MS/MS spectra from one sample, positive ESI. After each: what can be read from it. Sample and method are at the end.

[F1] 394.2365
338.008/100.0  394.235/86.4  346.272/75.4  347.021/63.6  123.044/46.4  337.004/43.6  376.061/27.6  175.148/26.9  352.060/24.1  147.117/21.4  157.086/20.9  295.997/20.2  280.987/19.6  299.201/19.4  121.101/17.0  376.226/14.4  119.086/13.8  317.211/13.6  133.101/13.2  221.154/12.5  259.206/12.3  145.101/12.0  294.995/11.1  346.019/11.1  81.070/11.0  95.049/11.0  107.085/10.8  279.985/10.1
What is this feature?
Neutral losses: H2O to 376.226. Low-mass fragments fit 157.086 C8H13O3+, 147.117 C11H15+, 123.044 C7H7O2+, 121.101 C9H13+, 119.086 C9H11+. Retention time: 5.1 min.

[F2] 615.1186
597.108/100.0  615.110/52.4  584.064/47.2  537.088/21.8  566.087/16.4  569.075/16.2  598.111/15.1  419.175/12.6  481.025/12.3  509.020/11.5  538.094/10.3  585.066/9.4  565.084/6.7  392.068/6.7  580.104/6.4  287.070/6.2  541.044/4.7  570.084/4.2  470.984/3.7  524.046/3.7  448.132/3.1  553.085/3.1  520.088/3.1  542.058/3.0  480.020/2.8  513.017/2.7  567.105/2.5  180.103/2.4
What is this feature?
Neutral losses: H2O to 597.108, C2H6O to 569.075. Retention time: 4.6 min.

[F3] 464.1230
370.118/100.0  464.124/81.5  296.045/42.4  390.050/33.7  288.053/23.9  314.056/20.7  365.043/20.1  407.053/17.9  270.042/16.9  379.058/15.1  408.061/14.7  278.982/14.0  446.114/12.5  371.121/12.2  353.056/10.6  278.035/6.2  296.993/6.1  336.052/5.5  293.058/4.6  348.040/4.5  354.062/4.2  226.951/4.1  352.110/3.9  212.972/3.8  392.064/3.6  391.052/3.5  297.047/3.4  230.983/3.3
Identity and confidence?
Neutral losses: H2O to 446.114, C4H8 to 408.061. Ranked ion formulas (unconfirmed): C18H28NO9P2+ 0.46. Retention time: 4.6 min.

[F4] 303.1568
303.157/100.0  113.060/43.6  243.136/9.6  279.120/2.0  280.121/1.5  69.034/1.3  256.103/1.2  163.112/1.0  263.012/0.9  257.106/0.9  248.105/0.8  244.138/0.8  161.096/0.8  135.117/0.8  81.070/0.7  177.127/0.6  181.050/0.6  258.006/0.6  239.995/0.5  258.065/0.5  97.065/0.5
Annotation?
Neutral losses: C2H4O2 to 243.136. Peaks explained: 243.136 C14H20NaO2+, 113.060 C6H9O2+. Tentatively CC1CCCC=CC2CC(O)CC2C(O)C=CC(=O)O1 (C16H24O4, [M+Na]+). Retention time: 5.8 min.
Possible structures for C16H24O4 [M+Na]+ (probability): CC1CCCC=CC2CC(O)CC2C(O)C=CC(=O)O1 (0.66) | CC1CCC2C(C)C(=O)OC34CC23C1CCC(C)(O)O4 (0.07) | something else (0.27)

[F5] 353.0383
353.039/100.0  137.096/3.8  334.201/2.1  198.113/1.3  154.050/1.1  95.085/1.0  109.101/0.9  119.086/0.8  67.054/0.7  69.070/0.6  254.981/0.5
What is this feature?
Low-mass fragments fit 154.050 C7H8NO3+, 137.096 C9H13O+, 119.086 C9H11+, 109.101 C8H13+, 95.085 C7H11+. Retention time: 6.7 min.

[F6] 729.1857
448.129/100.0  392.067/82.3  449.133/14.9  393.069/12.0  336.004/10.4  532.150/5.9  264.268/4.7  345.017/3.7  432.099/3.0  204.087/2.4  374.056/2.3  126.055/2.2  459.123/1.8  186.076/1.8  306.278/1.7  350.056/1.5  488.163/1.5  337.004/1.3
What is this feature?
Ranked ion formulas (unconfirmed): C25H38N4O19P+ 0.11; C30H34N4NaO16+ 0.10. Retention time: 5.9 min.

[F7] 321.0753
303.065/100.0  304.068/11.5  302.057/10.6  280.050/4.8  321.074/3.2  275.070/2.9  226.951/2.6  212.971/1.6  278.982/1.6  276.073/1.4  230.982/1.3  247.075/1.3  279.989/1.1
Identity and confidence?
Neutral losses: H2O to 303.065. Ranked ion formulas (unconfirmed): C19H13O5+ 0.65; C11H17N2O7S+ 0.28. Retention time: 4.5 min.

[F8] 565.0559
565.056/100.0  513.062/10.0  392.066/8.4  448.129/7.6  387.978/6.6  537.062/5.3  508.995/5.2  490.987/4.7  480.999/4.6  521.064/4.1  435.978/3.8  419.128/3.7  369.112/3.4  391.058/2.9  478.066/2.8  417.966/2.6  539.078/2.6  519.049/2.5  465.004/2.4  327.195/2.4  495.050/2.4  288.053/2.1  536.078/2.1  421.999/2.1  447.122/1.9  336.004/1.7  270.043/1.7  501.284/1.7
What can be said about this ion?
Neutral losses: CO to 537.062, C4H8 to 508.995. Retention time: 4.6 min.

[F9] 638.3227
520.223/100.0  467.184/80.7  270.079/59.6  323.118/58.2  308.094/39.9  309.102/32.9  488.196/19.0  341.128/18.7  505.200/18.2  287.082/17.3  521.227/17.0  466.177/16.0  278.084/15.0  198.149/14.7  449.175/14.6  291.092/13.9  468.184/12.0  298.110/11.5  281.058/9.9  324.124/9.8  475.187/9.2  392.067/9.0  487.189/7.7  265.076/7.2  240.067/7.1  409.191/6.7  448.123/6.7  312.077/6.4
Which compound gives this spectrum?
Ranked ion formulas (unconfirmed): C38H44N3O6+ 0.25. Retention time: 4.6 min.

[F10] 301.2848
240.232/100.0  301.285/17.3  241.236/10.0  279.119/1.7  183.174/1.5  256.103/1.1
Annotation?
Likely lauramidopropyl dimethylamine oxide, CCCCCCCCCCCC(=O)NCCC[N+](C)(C)[O-] or a close isomer (C17H36N2O2, [M+H]+). Class: Fatty Acyls. Retention time: 5.2 min.
Possible structures for C17H36N2O2 [M+H]+ (probability): lauramidopropyl dimethylamine oxide, CCCCCCCCCCCC(=O)NCCC[N+](C)(C)[O-] (0.76) | something else (0.24)

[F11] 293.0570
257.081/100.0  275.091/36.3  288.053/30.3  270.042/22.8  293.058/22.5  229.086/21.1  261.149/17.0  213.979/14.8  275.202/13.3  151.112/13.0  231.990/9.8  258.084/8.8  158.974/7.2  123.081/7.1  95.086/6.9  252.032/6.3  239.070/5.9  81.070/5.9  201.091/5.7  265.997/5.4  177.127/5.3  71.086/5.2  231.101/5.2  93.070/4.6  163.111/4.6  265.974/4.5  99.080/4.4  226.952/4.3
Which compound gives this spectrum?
Neutral losses: HCl to 257.081. Low-mass fragments fit 123.081 C8H11O+, 95.086 C7H11+, 81.070 C6H9+, 71.086 C5H11+. Retention time: 5.5 min.

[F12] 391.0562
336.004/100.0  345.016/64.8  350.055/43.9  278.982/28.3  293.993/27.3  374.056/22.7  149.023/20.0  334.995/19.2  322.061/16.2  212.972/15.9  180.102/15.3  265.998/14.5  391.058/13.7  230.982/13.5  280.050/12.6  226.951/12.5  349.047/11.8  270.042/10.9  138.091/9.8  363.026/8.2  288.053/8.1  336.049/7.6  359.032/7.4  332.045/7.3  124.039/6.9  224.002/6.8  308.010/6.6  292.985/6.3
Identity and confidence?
Neutral losses: C4H8 to 334.995. Low-mass fragments fit 138.091 C8H12NO+, 124.039 C6H6NO2+. Retention time: 5.1 min.

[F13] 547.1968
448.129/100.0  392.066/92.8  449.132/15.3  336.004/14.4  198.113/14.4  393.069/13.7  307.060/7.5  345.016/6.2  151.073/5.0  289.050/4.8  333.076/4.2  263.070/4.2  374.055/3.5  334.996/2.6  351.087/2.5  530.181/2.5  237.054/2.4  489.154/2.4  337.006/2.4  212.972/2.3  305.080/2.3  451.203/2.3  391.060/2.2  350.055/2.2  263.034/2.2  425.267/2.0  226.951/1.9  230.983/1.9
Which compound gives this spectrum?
No confident match or formula. Retention time: 4.7 min.

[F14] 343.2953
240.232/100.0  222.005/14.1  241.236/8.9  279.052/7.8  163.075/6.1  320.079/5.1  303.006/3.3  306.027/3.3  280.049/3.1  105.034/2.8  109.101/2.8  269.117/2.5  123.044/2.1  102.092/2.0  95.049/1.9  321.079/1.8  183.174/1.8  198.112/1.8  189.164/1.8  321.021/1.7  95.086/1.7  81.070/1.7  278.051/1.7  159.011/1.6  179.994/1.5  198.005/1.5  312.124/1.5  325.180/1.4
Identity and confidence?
The ion is C19H39N2O3+. Class: Carboxylic acids and derivatives. A better scan would help confirm this. Retention time: 5.1 min.

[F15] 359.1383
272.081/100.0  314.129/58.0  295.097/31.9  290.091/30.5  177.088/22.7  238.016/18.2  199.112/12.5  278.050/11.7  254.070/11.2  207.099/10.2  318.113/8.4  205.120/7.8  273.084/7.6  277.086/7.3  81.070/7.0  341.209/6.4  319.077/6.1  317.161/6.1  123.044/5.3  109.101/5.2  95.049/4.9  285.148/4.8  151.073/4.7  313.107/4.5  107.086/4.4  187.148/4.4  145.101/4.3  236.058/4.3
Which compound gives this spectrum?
Low-mass fragments fit 123.044 C7H7O2+, 109.101 C8H13+, 81.070 C6H9+. Retention time: 4.7 min.

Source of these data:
Mass spectrometer: Q Exactive
Material: altertoxin II
Method: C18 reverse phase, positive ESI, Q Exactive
Run type: standard
Extract: ethyl acetate
Data set: Chemical and Genetic Fungal Diversity
Keywords: LCMS, ALTERNARIA
